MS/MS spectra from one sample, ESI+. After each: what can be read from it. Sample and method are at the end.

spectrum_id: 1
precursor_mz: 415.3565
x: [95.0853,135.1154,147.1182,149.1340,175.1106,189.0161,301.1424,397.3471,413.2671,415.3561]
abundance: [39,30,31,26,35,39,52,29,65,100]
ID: Ion formula C28H47O2+; adduct and structure open. RT 8.4 min.

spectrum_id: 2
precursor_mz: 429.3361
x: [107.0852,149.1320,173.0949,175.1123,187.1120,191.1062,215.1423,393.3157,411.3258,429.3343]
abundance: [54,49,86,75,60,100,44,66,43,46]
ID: C28H45O3+; most likely C28H44O3 as [M+H]+. No structure assigned. Likely class: Steroids and steroid derivatives. Estimated probability 0.77. RT 8.1 min.
Assigned peaks: m/z 107.0852 C8H11+ | m/z 149.1320 C11H17+ | m/z 175.1123 C12H15O+ | m/z 187.1120 C13H15O+ | m/z 191.1062 C12H15O2+ | m/z 215.1423 C15H19O+ | m/z 393.3157 C28H41O+ (loss of 2 H2O) | m/z 411.3258 C28H43O2+ (loss of H2O) | m/z 429.3343 precursor
Candidates for C28H44O3 [M+H]+, with the chance of each: 0.30 Ergosterol peroxide, CC(C)C(C)C=CC(C)C1CCC2C1(C)CCC1C23C=CC2(CC(O)CCC12C)OO3 | 0.09 CC(C)CC=CC(C)C1CCC2C1(C)CCC1C23C=CC2(CC(C)(O)CCC12C)OO3 | 0.04 CC(C)C(C)C=CC(C)C1CCC2(C)C1CCC1C3(C)CCC(O)CC34C=CC12OO4 | 0.57 something else

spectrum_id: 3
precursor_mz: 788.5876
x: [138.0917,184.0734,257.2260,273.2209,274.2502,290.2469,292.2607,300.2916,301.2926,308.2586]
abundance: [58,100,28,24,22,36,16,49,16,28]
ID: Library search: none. Formula: undetermined. Fragments with one fitting formula: 138.0917 C8H12NO+. RT 8.4 min.

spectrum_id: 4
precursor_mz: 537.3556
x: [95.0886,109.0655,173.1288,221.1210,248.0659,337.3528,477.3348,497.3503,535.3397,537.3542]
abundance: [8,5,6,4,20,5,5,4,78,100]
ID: Best ion formula, uncertain: C32H50NaO5+. This scan alone may not settle the call. RT 8.1 min.

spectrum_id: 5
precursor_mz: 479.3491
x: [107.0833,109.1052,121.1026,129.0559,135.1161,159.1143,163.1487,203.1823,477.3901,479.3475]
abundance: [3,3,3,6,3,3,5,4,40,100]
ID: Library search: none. Formula: undetermined. Fragments with one fitting formula: 163.1487 C12H19+, 135.1161 C10H15+. RT 8.4 min.

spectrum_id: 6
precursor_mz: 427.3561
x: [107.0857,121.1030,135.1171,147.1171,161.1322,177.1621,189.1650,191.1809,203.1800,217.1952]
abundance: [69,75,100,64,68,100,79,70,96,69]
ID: Ion formula C29H47O2+; adduct and structure open. This scan alone may not settle the call. Estimated probability 0.96. RT 8.0 min.
Assigned peaks: m/z 107.0857 C8H11+ | m/z 135.1171 C10H15+ | m/z 147.1171 C11H15+ | m/z 161.1322 C12H17+ | m/z 203.1800 C15H23+ | m/z 217.1952 C16H25+

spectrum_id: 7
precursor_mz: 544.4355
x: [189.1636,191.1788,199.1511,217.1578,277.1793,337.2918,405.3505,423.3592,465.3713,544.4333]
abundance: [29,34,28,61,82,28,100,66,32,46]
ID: Best ion formula, uncertain: C34H58NO4+. This scan alone may not settle the call. RT 8.7 min.

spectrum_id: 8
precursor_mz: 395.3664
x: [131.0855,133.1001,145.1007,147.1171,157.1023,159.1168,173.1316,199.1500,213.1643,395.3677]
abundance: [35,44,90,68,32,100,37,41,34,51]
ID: Best ion formula, uncertain: C29H47+. Estimated probability 0.88. RT 8.5 min.
Assigned peaks: m/z 131.0855 C10H11+ | m/z 145.1007 C11H13+ | m/z 147.1171 C11H15+ | m/z 159.1168 C12H15+ | m/z 173.1316 C13H17+ | m/z 213.1643 C16H21+ | m/z 395.3677 precursor
Candidates, with the chance of each: 0.19 Ikshusterol, CCC(CCC(C)C1CCC2C3C(O)C=C4CC(O)CCC4(C)C3CCC12C)C(C)C as [M+H-2H2O]+ | 0.04 Stigmast-4-ene-3,6-diol, CCC(CCC(C)C1CCC2C3CC(O)C4=CC(O)CCC4(C)C3CCC12C)C(C)C as [M+H-2H2O]+ | 0.04 CCC(CCC(C)C1CCC2C3C=CC4=CC=CCC4(C)C3CCC12C)C(C)C as [M+H]+ | 0.73 something else

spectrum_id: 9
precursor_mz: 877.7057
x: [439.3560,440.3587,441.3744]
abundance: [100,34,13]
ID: C60H93O4+; most likely C30H46O2 as [2M+H]+. No structure assigned. Likely class: Prenol lipids. Another ion of the same compound would help confirm this. Estimated probability 0.81. RT 8.3 min.
Assigned peaks: m/z 439.3560 C30H47O2+ | m/z 441.3744 C30H49O2+

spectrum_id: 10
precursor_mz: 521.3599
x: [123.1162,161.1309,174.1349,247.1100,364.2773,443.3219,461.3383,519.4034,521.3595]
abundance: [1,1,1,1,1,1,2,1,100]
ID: Best ion formula, uncertain: C32H50NaO4+. Estimated probability 0.86. RT 8.7 min.
Assigned peaks: m/z 123.1162 C9H15+ | m/z 247.1100 C16H16NaO+ | m/z 364.2773 C26H36O+• | m/z 461.3383 C30H46NaO2+ (loss of C2H4O2) | m/z 521.3595 precursor

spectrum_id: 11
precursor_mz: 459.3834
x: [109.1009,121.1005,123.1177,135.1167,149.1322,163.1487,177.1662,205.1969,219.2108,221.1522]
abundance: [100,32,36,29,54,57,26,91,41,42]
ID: C30H51O3+; most likely C30H50O3 as [M+H]+. No structure assigned. Estimated probability 0.89. RT 8.4 min.
Assigned peaks: m/z 109.1009 C8H13+ | m/z 121.1005 C9H13+ | m/z 123.1177 C9H15+ | m/z 135.1167 C10H15+ | m/z 149.1322 C11H17+ | m/z 163.1487 C12H19+ | m/z 219.2108 C16H27+

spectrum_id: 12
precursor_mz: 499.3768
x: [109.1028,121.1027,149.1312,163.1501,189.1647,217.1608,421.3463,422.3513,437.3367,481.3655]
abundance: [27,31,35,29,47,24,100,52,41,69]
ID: Ion formula C32H51O4+; adduct and structure open. RT 8.1 min.

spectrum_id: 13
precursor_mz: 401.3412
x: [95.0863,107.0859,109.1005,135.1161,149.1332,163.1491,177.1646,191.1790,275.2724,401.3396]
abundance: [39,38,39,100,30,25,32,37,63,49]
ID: C27H45O2+; most likely C27H44O2 as [M+H]+. No structure assigned. Estimated probability 0.78. RT 8.6 min.
Assigned peaks: m/z 95.0863 C7H11+ | m/z 107.0859 C8H11+ | m/z 109.1005 C8H13+ | m/z 135.1161 C10H15+ | m/z 149.1332 C11H17+ | m/z 177.1646 C13H21+ | m/z 191.1790 C14H23+ | m/z 275.2724 C20H35+ | m/z 401.3396 precursor

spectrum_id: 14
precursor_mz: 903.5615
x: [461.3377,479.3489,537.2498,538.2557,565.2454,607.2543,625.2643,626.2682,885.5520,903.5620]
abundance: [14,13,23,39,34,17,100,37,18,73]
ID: C55H75N4O7+; most likely C55H74N4O7 as [M+H]+. No structure assigned. This scan alone may not settle the call. Estimated probability 0.73. RT 8.3 min.
Assigned peaks: m/z 461.3377 C27H45N2O4+ | m/z 479.3489 C27H47N2O5+ | m/z 537.2498 C32H33N4O4+ | m/z 565.2454 C33H33N4O5+ | m/z 607.2543 C35H35N4O6+ | m/z 625.2643 C35H37N4O7+ | m/z 885.5520 C55H73N4O6+ (loss of H2O) | m/z 903.5620 precursor

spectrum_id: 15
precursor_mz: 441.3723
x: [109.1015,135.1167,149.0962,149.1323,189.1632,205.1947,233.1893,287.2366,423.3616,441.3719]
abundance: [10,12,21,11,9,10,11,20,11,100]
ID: [M+H]+ of C30H48O2, probably 11-oxo-alpha-amyrin, CC1CCC2(C)CCC3(C)C(=CC(=O)C4C5(C)CCC(O)C(C)(C)C5CCC43C)C2C1C. Likely class: Prenol lipids. Estimated probability 0.71. RT 8.2 min.
Assigned peaks: m/z 109.1015 C8H13+ | m/z 135.1167 C10H15+ | m/z 149.0962 C10H13O+ | m/z 149.1323 C11H17+ | m/z 189.1632 C14H21+ | m/z 205.1947 C15H25+ | m/z 233.1893 C16H25O+ | m/z 287.2366 C20H31O+ | m/z 423.3616 C30H47O+ (loss of H2O) | m/z 441.3719 precursor
Candidates for C30H48O2 [M+H]+, with the chance of each: 0.71 11-oxo-alpha-amyrin, CC1CCC2(C)CCC3(C)C(=CC(=O)C4C5(C)CCC(O)C(C)(C)C5CCC43C)C2C1C | 0.16 11-oxo-beta-amyrin, CC1(C)CCC2(C)CCC3(C)C(=CC(=O)C4C5(C)CCC(O)C(C)(C)C5CCC43C)C2C1 | 0.13 something else

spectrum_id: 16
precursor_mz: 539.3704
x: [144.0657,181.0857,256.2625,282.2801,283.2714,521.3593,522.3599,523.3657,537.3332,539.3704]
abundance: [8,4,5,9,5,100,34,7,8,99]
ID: Best ion formula, uncertain: C32H52NaO5+. Another ion of the same compound would help confirm this. Estimated probability 0.59. RT 8.7 min.
Assigned peaks: m/z 181.0857 C10H13O3+ | m/z 521.3593 C32H50NaO4+ (loss of H2O) | m/z 539.3704 precursor

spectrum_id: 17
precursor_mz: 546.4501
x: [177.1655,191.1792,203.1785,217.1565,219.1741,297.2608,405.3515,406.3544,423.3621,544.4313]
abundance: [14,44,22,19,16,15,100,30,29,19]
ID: C34H60NO4+; most likely C34H56O4 as [M+NH4]+. No structure assigned. Much of the strong signal is not assigned to this ion. RT 8.7 min.

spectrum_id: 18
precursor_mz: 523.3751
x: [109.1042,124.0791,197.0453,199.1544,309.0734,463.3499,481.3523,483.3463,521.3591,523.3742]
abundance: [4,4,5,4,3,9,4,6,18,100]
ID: Best ion formula, uncertain: C32H52NaO4+. RT 8.1 min.

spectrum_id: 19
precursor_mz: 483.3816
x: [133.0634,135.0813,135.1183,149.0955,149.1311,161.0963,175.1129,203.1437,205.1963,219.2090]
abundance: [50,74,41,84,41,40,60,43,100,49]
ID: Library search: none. Formula: undetermined. RT 8.1 min.

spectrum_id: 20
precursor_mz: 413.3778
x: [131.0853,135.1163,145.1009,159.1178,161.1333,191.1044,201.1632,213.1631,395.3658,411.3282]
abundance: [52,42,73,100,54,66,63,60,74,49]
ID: Ion formula C29H49O+; adduct and structure open. RT 8.0 min.

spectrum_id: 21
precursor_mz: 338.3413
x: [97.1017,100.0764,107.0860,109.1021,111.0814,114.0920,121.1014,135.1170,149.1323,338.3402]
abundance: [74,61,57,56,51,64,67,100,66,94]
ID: Tentatively the lipid FA 22:1 amide (C22H43NO, [M+H]+). Estimated probability 0.50. RT 8.4 min.
Assigned peaks: m/z 97.1017 C7H13+ | m/z 100.0764 C5H10NO+ | m/z 107.0860 C8H11+ | m/z 114.0920 C6H12NO+ | m/z 121.1014 C9H13+ | m/z 135.1170 C10H15+ | m/z 149.1323 C11H17+ | m/z 338.3402 precursor

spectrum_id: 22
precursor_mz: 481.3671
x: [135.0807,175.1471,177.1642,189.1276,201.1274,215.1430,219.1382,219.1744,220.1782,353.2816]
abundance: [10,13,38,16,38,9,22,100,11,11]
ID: C32H49O3+; most likely C32H48O3 as [M+H]+. No structure assigned. Estimated probability 0.79. RT 8.6 min.
Assigned peaks: m/z 135.0807 C9H11O+ | m/z 175.1471 C13H19+ | m/z 177.1642 C13H21+ | m/z 189.1276 C13H17O+ | m/z 201.1274 C14H17O+ | m/z 215.1430 C15H19O+ | m/z 219.1382 C14H19O2+ | m/z 219.1744 C15H23O+

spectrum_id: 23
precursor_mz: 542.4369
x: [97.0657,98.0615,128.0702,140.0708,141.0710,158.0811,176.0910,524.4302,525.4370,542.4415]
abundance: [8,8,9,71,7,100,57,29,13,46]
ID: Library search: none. Formula: undetermined. Fragments with one fitting formula: 158.0811 C7H12NO3+, 140.0708 C7H10NO2+. RT 8.5 min.

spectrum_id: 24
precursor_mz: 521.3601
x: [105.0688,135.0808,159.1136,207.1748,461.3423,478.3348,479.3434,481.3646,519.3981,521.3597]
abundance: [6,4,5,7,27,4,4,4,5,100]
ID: Best ion formula, uncertain: C32H50NaO4+. Estimated probability 0.69. RT 8.3 min.
Assigned peaks: m/z 135.0808 C9H11O+ | m/z 207.1748 C14H23O+ | m/z 461.3423 C32H45O2+ (loss of H5NaO2) | m/z 521.3597 precursor
Candidates for C32H50O4 [M+Na]+, with the chance of each: 0.20 CC(=O)OC1CCC2(C)C(CCC3(C)C2CC=C2C4CC(C)(C)CCC4(C)CCC23C)C1(C)C(=O)O | 0.03 Hypocrellol B, CC(=O)OC1CCC2(C)C3=CCC4(C)C(C5CCC(C(C)(C)O)OC5)CCC4(C)C3=CCC2C1(C)C | 0.77 something else

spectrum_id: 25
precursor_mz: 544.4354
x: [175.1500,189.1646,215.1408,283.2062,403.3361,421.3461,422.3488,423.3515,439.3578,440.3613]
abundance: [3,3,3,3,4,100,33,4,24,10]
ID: C34H58NO4+; most likely C34H54O4 as [M+NH4]+. No structure assigned. Much of the strong signal is not assigned to this ion. RT 8.3 min.

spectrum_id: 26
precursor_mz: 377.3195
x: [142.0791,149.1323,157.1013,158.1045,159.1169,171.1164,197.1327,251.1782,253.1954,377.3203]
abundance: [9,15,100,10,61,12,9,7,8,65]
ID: Best ion formula, uncertain: C28H41+. Estimated probability 0.75. RT 8.1 min.
Assigned peaks: m/z 149.1323 C11H17+ | m/z 157.1013 C12H13+ | m/z 159.1169 C12H15+ | m/z 171.1164 C13H15+ | m/z 197.1327 C15H17+ | m/z 251.1782 C19H23+ | m/z 253.1954 C19H25+ | m/z 377.3203 precursor

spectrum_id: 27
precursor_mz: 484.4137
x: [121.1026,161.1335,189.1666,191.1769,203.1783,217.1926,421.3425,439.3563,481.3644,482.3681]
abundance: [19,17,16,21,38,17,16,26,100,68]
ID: Best ion formula, uncertain: C32H54NO2+. Much of the strong signal is not assigned to this ion. RT 8.3 min.

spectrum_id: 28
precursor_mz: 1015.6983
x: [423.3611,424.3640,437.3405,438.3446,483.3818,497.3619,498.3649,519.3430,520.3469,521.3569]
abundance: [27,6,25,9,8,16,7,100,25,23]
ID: Best ion formula, uncertain: C64H96NaO8+. Estimated probability 0.82. RT 8.0 min.
Assigned peaks: m/z 519.3430 C32H48NaO4+

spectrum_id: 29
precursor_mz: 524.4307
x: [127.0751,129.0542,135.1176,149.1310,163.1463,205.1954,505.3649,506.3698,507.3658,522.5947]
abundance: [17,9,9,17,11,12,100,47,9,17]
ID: Best ion formula, uncertain: C31H58NO5+. Much of the strong signal is not assigned to this ion. RT 8.6 min.

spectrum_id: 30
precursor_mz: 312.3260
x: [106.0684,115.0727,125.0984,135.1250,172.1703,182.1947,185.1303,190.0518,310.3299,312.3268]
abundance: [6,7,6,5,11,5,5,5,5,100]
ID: Best ion formula, uncertain: C20H42NO+. RT 8.4 min.

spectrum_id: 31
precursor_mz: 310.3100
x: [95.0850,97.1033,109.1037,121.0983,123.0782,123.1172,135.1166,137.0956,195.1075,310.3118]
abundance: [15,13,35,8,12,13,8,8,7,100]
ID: Best ion formula, uncertain: C20H40NO+. RT 8.0 min.

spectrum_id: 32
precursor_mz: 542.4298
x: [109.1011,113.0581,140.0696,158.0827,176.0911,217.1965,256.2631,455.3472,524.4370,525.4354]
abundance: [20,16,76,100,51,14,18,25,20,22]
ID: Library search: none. Formula: undetermined. Fragments with one fitting formula: 109.1011 C8H13+. RT 8.5 min.

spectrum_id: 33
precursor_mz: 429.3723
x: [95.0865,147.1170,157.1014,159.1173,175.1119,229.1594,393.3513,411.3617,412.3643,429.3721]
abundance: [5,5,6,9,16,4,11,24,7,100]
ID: Tentatively CCC(CCC(C)C1CCC2C3C(=O)C=C4CC(O)CCC4(C)C3CCC12C)C(C)C or a related isomer (C29H48O2, [M+H]+). Likely class: Steroids and steroid derivatives. Estimated probability 0.51. RT 8.6 min.
Assigned peaks: m/z 147.1170 C11H15+ | m/z 157.1014 C12H13+ | m/z 159.1173 C12H15+ | m/z 175.1119 C12H15O+ | m/z 229.1594 C16H21O+ | m/z 393.3513 C29H45+ (loss of 2 H2O) | m/z 411.3617 C29H47O+ (loss of H2O) | m/z 429.3721 precursor
Candidates for C29H48O2 [M+H]+, with the chance of each: 0.35 CCC(CCC(C)C1CCC2C3C(=O)C=C4CC(O)CCC4(C)C3CCC12C)C(C)C | 0.07 CCC(CCC(C)C1CCC2C3C(C=O)=C4CC(O)CCC4(C)C3CCC12C)C(C)C | 0.05 Stigmastane-3,6-dione, CCC(CCC(C)C1CCC2C3CC(=O)C4CC(=O)CCC4(C)C3CCC12C)C(C)C | 0.53 something else

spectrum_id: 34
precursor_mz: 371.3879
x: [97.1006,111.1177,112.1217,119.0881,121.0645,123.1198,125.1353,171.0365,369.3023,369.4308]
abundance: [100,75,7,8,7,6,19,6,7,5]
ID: Best ion formula, uncertain: C24H51O2+. Likely class: Fatty Acyls. This scan alone may not settle the call. Estimated probability 0.70. RT 8.6 min.
Assigned peaks: m/z 97.1006 C7H13+ | m/z 111.1177 C8H15+

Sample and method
Species: Atta texana
Instrument: maXis
Method: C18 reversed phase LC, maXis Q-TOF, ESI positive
Extract: dichloromethane-methanol (2:1)
Setting: fungus garden layer D
Material: fungus garden
Project: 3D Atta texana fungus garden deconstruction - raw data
